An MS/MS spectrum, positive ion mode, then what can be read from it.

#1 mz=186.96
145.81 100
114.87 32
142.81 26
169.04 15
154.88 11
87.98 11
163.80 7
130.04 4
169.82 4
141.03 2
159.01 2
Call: Likely inorganic or metal-containing ion. Confidence 0.65. tR 9.4 min.

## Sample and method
Source given for the study: sea water
MS platform: TSQ Vantage (Thermo Scientific)
Material: surface seawater
Method: reverse phase LC, TSQ Vantage SRM, ESI
Setting: coastal bay, surface water
Project: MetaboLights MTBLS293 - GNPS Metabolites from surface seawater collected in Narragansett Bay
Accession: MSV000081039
